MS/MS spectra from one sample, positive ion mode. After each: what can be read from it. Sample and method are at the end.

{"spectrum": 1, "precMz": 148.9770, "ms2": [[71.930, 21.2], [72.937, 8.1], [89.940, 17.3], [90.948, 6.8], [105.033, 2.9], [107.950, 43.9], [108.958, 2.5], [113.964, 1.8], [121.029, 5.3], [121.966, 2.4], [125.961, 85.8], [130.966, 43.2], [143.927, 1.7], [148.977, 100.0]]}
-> Reads as inorganic or metal-containing ion. It comes off at 15.9 min.

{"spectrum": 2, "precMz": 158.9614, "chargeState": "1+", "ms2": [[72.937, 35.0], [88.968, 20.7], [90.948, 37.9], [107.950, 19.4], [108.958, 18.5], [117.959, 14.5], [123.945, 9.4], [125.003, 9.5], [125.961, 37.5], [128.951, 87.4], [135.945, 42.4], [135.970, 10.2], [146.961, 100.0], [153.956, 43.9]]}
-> Reads as inorganic or metal-containing ion. It comes off at 15.9 min.

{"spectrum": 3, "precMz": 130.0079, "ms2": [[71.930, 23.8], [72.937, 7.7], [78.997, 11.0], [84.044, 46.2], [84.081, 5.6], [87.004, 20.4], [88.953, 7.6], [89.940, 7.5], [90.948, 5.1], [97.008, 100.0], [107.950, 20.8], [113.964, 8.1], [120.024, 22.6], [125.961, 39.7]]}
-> No annotation. It comes off at 16.0 min.

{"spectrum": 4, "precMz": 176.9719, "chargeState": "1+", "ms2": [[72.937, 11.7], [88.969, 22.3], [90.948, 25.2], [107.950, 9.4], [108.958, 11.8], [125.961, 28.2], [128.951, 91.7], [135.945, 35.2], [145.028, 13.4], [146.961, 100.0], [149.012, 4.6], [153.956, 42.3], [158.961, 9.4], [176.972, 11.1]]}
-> Reads as inorganic or metal-containing ion. It comes off at 15.9 min.

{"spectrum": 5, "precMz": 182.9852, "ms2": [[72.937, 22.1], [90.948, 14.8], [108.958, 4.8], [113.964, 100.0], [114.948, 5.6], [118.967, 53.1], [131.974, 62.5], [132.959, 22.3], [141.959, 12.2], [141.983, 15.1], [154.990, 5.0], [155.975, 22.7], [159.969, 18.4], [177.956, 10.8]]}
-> Reads as inorganic or metal-containing ion. It comes off at 15.5 min.

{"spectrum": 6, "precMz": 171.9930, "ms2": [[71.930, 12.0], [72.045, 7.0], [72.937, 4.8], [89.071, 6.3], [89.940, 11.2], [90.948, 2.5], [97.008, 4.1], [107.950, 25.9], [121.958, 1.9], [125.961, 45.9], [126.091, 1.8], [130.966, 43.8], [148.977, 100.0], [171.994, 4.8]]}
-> Likely iron adduct ion: FeC4H8N2O2+. It comes off at 15.7 min.

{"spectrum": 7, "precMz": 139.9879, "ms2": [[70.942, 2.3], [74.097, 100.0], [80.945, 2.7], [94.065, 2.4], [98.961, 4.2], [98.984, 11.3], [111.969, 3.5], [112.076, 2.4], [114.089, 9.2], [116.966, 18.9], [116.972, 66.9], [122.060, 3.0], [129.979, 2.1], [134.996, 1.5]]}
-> Reads as inorganic or metal-containing ion. A better scan would help confirm this. It comes off at 15.8 min.

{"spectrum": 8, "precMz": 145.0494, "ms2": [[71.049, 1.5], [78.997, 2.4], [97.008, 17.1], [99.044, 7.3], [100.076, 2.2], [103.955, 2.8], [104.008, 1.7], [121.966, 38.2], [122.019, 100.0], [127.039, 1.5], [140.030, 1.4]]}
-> The ion is C6H9O4+. Much of the strong signal is not assigned to this ion. It comes off at 15.8 min.

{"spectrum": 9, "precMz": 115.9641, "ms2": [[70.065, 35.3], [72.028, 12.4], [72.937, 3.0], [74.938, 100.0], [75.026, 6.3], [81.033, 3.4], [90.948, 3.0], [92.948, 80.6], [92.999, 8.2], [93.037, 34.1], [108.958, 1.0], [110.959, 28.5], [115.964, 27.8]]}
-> Reads as inorganic or metal-containing ion. It comes off at 15.7 min.

{"spectrum": 10, "precMz": 660.1713, "chargeState": "1+", "ms2": [[70.029, 9.0, "C3H4NO+"], [88.039, 5.2, "C3H6NO2+"], [99.055, 4.4, "C4H7N2O+"], [116.034, 4.5, "C4H6NO3+"], [130.050, 7.1, "C5H8NO3+"], [145.061, 100.0, "C5H9N2O3+"], [163.039, 5.8, "C9H7O3+"], [179.016, 6.2, "C9H7O2S+"], [194.028, 5.0, "C9H8NO2S+"], [195.012, 18.5, "C9H7O3S+"], [211.072, 9.6, "C9H11N2O4+"], [254.785, 4.7], [264.033, 22.1, "C12H10NO4S+"], [335.192, 4.9]]}
-> Tentative composition C26H34N3O15S+. Likely class: Carboxylic acids and derivatives. A better scan would help confirm this. It comes off at 15.6 min.

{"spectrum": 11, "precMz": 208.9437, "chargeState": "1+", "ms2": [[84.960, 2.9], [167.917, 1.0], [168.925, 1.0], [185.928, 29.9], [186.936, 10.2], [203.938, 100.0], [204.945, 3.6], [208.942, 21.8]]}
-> Reads as inorganic or metal-containing ion. It comes off at 16.0 min.

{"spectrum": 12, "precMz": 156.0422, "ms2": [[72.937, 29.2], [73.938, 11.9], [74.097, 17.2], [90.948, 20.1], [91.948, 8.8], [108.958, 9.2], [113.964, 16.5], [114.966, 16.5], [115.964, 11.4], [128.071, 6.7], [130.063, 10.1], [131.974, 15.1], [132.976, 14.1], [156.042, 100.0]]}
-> Reads as inorganic or metal-containing ion. A better scan would help confirm this. It comes off at 15.9 min.

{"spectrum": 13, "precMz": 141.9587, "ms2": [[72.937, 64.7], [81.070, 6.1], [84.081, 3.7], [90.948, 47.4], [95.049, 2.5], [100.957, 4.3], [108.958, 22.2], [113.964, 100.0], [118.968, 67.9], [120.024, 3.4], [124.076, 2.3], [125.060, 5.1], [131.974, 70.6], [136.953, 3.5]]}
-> Reads as inorganic or metal-containing ion. It comes off at 15.7 min.

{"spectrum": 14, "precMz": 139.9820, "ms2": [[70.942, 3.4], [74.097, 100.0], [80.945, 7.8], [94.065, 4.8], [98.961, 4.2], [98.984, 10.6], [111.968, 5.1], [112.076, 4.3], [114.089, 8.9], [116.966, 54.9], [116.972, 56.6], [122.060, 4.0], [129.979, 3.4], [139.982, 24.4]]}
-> Reads as inorganic or metal-containing ion. It comes off at 16.0 min.

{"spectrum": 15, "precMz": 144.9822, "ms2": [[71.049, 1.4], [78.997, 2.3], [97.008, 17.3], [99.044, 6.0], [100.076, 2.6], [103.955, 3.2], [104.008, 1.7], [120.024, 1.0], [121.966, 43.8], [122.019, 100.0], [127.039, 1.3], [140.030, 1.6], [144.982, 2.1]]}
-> Reads as inorganic or metal-containing ion. A better scan would help confirm this. It comes off at 15.7 min.

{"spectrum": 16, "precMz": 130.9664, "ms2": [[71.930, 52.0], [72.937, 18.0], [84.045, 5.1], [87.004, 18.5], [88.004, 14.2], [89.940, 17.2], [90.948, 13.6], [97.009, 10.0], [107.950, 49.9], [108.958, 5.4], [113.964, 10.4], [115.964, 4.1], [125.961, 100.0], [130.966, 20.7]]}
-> Reads as inorganic or metal-containing ion. It comes off at 15.8 min.

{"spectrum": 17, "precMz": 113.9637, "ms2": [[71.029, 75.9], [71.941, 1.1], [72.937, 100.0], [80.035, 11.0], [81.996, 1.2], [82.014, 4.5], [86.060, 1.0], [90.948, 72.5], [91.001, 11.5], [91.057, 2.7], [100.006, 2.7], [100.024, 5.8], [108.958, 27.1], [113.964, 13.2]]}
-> Likely iron adduct ion: FeC2H4NO+. It comes off at 15.5 min.

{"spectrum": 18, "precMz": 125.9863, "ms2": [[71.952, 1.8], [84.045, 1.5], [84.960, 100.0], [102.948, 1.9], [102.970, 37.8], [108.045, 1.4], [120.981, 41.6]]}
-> Likely calcium adduct ion: CaC3H4NO2+. It comes off at 15.9 min.

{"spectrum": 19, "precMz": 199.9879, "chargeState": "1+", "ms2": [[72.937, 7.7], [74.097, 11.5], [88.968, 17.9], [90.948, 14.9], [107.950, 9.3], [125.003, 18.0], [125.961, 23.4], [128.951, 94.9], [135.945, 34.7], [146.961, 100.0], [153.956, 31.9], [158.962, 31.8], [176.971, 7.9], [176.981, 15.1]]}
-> Reads as inorganic or metal-containing ion. It comes off at 15.6 min.

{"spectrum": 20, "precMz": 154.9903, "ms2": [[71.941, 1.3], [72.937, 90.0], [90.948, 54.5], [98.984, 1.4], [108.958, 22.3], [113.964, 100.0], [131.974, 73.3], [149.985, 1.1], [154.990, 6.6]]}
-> Reads as inorganic or metal-containing ion. It comes off at 15.6 min.

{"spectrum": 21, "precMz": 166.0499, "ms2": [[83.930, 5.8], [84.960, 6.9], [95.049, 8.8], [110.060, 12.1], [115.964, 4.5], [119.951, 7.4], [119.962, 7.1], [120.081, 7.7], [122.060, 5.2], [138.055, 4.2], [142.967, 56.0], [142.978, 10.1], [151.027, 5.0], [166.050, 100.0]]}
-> C8H8NO3+; most likely C8H7NO3 as [M+H]+. No structure assigned. It comes off at 16.0 min.

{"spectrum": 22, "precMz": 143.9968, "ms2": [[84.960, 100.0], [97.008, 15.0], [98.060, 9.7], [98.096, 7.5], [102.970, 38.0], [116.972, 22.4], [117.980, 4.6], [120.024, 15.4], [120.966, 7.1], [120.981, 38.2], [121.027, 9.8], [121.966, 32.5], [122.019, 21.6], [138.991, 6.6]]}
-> Reads as inorganic or metal-containing ion. It comes off at 15.8 min.

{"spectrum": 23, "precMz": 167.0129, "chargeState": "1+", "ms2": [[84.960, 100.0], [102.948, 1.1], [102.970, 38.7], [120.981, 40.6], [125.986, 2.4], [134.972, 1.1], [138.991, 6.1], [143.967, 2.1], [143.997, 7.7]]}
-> Reads as inorganic or metal-containing ion. It comes off at 15.5 min.

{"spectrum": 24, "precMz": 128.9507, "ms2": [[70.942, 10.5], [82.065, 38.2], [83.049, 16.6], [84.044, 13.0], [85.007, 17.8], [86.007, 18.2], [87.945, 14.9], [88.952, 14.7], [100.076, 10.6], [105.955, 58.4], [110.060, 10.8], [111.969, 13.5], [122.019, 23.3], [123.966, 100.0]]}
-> No annotation. It comes off at 15.8 min.

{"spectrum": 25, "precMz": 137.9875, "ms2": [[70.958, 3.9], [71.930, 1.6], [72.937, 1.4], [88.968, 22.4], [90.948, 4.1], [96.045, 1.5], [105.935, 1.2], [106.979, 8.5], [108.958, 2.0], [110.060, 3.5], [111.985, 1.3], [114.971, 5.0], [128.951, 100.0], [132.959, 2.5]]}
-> Reads as inorganic or metal-containing ion. It comes off at 15.6 min.

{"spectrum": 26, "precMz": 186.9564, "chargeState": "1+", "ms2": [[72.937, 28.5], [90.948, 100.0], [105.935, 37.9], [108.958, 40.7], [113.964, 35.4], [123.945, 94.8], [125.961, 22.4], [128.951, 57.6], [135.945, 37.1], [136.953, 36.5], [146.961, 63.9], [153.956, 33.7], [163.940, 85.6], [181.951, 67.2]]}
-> Reads as inorganic or metal-containing ion. It comes off at 15.6 min.

{"spectrum": 27, "precMz": 127.0390, "ms2": [[71.049, 9.9, "C4H7O+ (loss of C2O2)"], [81.034, 11.8, "C5H5O+ (loss of CH2O2)"], [84.960, 9.4], [85.963, 4.1], [98.984, 2.7], [99.044, 9.6, "C5H7O2+ (loss of CO)"], [102.970, 3.5], [103.956, 2.8], [109.028, 18.3, "C6H5O2+ (loss of H2O)"], [110.024, 5.5], [116.972, 2.7], [120.981, 4.0], [121.967, 3.5], [127.039, 100.0, "precursor"]]}
-> The ion is C6H7O3+. A better scan would help confirm this. It comes off at 16.0 min.

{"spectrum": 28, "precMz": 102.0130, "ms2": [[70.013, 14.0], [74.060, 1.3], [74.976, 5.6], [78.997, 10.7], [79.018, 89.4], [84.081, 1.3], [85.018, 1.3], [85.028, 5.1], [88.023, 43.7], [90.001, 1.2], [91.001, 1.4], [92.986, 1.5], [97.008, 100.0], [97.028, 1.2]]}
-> No confident match or formula. It comes off at 15.8 min.

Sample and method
Organism: Solanum lycopersicum
Mass spectrometer: Q Exactive
This injection: method: Scherzo column, positive ESI, Q Exactive; extract: methanol-water (1:1); material: Stem
Study: Tomato Endophyte Positive Mode
